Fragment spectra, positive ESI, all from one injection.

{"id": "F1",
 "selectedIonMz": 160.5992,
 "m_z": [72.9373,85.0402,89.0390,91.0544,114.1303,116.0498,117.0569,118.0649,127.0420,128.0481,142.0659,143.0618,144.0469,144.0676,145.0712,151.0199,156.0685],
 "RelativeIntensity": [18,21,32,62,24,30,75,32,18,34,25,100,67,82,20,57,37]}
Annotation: Unassigned. RT 3.0 min.

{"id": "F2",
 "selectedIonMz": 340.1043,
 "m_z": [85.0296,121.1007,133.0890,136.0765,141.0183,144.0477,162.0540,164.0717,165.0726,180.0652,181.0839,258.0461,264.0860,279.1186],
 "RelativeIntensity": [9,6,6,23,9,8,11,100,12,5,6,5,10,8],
 "label": ["C4H5O2+","","","C8H10NO+","C6H5O4+ (C9H13NO4 lost)","","","C9H10NO2+ (C6H8O6 lost)","","","","","",""]}
Annotation: Likely formula C15H17NO8 ([M+H]+, ion C15H18NO8+). RT 3.1 min.
Ranked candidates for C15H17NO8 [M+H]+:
  C=CC(=O)Nc1ccc(OC2OC(C(=O)O)C(O)C(O)C2O)cc1 0.05
  6-Hydroxy-5-methoxyindole glucuronide, COc1cc2cc[nH]c2cc1OC1OC(C(=O)O)C(O)C(O)C1O 0.05
  5-Hydroxy-6-methoxyindole glucuronide, COc1cc2[nH]ccc2cc1OC1OC(C(=O)O)C(O)C(O)C1O 0.04
  none of these 0.86

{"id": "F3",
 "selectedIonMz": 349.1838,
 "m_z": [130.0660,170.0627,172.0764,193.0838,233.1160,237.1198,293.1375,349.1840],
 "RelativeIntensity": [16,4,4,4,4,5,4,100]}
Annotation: By mass alone: 130.0660 C9H8N+. Often a marker: 130.0660 (indole methylene); isomers are possible. RT 3.1 min.

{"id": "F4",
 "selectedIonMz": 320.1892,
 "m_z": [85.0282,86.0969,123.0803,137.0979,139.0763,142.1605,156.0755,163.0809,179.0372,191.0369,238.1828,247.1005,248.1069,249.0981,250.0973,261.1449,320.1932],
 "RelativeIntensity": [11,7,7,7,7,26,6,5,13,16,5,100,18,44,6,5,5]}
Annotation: By mass alone: 142.1605 C9H20N+, 86.0969 C5H12N+, 85.0282 C4H5O2+. RT 3.1 min.

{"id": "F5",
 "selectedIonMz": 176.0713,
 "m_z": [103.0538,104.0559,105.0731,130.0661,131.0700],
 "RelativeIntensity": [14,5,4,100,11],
 "label": ["C8H7+ (C2H3NO2 lost)","","","C9H8N+ indolylmethyl (quinolinium)",""]}
Annotation: Likely Indole-3-acetic acid, O=C(O)Cc1c[nH]c2ccccc12 (C10H9NO2, [M+H]+). Class: Indoles and derivatives. RT 3.2 min.
Ranked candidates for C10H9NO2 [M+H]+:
  Indole-3-acetic acid, O=C(O)Cc1c[nH]c2ccccc12 0.75
  none of these 0.25

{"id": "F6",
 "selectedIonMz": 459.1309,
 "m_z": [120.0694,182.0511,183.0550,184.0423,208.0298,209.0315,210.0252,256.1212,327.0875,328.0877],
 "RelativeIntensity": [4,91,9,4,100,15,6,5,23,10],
 "label": ["","C6H8N5S+","","","C7H6N5OS+","","C5H8NO8+","C13H14N5O+","",""]}
Annotation: Likely CSc1nc(NC(=O)NC(C(=O)O)C(C)O)c2ncn(C3OC(CO)C(O)C3O)c2n1 (C16H22N6O8S, [M+H]+). RT 3.3 min.
Ranked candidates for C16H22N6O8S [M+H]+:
  CSc1nc(NC(=O)NC(C(=O)O)C(C)O)c2ncn(C3OC(CO)C(O)C3O)c2n1 0.74
  none of these 0.26

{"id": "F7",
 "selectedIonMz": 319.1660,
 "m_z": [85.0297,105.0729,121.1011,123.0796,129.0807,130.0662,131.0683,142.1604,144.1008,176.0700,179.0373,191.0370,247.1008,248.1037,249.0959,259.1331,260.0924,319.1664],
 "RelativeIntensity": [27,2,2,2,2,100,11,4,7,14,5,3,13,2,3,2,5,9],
 "label": ["C4H5O2+","","","","","C9H8N+ (C8H15NO4 lost)","","","","","","","C17H13NO+•","","","","C14H14NO4+ (C3H9N lost)","C17H23N2O4+ (precursor)"]}
Annotation: Tentatively C[N+](C)(C)CC(CC(=O)[O-])OC(=O)Cc1c[nH]c2ccccc12 (C17H22N2O4, [M+H]+). RT 3.3 min.
Ranked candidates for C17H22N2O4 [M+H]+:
  C[N+](C)(C)CC(CC(=O)[O-])OC(=O)Cc1c[nH]c2ccccc12 0.61
  none of these 0.39

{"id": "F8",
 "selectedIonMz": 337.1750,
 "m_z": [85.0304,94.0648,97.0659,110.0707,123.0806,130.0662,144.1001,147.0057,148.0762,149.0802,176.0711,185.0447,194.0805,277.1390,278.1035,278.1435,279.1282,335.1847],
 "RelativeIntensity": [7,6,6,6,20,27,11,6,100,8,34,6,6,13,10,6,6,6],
 "label": ["","C6H8N+","C6H9O+","","","C9H8N+","","","C9H10NO+ (C8H15NO4 lost)","","C10H10NO2+ (C7H15NO3 lost)","C8H9O5+ (C9H16N2 lost)","","","C14H16NO5+ (C3H9N lost)","","",""]}
Annotation: Best ion formula, uncertain: C17H25N2O5+. RT 3.4 min.
Ranked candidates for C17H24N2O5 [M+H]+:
  C[N+](C)(C)CC(CC(=O)[O-])OC(=O)CCC(=O)Nc1ccccc1 (in silico) 0.14
  none of these 0.86

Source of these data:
Listed for the study as a whole: Homo sapiens, Vigna unguiculata
MS platform: maXis
Study design: Untargeted mass spectrometry of methanol extracts from legume (cowpea) food samples, part of a legume consumption study that also involved human urine. Samples are cowpea varieties and a few complex food samples, with blanks.
Sample metadata: extract: methanol
Dataset: legume consumption untargeted MS data
Keywords: legume, foodomics, urine, human, food
